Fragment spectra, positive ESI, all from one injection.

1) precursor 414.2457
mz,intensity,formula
414.246,34,C17H32N7O5+ precursor
343.209,8,C14H27N6O4+
286.151,34,C11H20N5O4+
268.140,9,C11H18N5O3+
226.155,9,C11H20N3O2+
225.171,7,C11H21N4O+
209.093,8,C10H13N2O3+
175.119,17,C6H15N4O2+
173.092,13,C7H13N2O3+
169.134,9,C9H17N2O+
157.108,10,C6H13N4O+
148.060,10,C5H10NO4+
147.077,11,C5H11N2O3+
141.102,9,C7H13N2O+
136.076,15,C8H10NO+
130.050,9,C5H8NO3+
129.102,89,C6H13N2O+
116.071,9,C5H10NO2+
115.087,14,C5H11N2O+
112.087,19,C5H10N3+
110.071,24,C5H8N3+
102.055,8,C4H8NO2+
86.096,29,C5H12N+
84.081,57,C5H10N+
84.044,21,C4H6NO+
72.081,24,C4H10N+
70.065,100,C4H8N+
60.056,8,
Result: Ion formula probably C17H32N7O5+. Another ion of the same compound would help confirm this. RT = 0.3 min

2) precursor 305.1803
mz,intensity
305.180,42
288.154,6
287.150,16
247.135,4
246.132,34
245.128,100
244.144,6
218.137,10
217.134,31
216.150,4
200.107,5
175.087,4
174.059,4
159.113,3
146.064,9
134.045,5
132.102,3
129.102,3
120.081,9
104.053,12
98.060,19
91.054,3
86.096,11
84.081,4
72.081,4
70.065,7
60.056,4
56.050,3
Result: [M+H]+ of C15H21N5O2; a weak lead is N=C(N)NCCCC1NC(=O)C(Cc2ccccc2)NC1=O or something close to it. What was isolated is the M+1 isotope of that ion. RT = 0.8 min

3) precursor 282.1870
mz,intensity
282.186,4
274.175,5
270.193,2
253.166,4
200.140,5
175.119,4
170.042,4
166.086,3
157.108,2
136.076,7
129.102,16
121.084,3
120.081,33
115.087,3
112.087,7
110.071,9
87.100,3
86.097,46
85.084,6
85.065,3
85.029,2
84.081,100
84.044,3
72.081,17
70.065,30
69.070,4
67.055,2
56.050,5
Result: Small ions: 136.076 C8H10NO+, 120.081 C8H10N+, 86.097 C5H12N+, 84.081 C5H10N+, 72.081 C4H10N+, 70.065 C4H8N+. Possible markers: 120.081 (phenylalanine immonium), 86.097 (leucine or isoleucine immonium), 84.081 (lysine or pipecolate immonium). Formula: undetermined. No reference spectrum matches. RT = 2.1 min

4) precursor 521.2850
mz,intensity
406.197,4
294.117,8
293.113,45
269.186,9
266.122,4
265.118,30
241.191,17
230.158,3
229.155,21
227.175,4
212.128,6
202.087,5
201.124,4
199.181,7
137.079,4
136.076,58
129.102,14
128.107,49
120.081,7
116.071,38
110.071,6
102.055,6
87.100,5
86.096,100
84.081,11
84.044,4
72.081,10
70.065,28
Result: Small ions: 136.076 C8H10NO+, 129.102 C6H13N2O+, 128.107 C7H14NO+, 120.081 C8H10N+, 116.071 C5H10NO2+, 110.071 C5H8N3+, 102.055 C4H8NO2+, 86.096 C5H12N+, 84.081 C5H10N+, 72.081 C4H10N+, 70.065 C4H8N+. Possible markers: 136.076 (tyrosine immonium), 86.096 (leucine or isoleucine immonium), 70.065 (proline immonium). Ranked ion formulas (unconfirmed): C27H41N2O8+ (score 0.21, explains 94%). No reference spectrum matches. RT = 2.7 min

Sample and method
Sample origin: Fusicatenibacter saccharivorans
Acquired on: Q Exactive
Preparation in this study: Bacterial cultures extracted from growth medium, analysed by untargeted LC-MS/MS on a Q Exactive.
Strain: G001406335 | Fusicatenibacter saccharivorans DSM 26062
Time: 0 h
Material: bacterial culture
Treatment: no bile acids (control)
Study: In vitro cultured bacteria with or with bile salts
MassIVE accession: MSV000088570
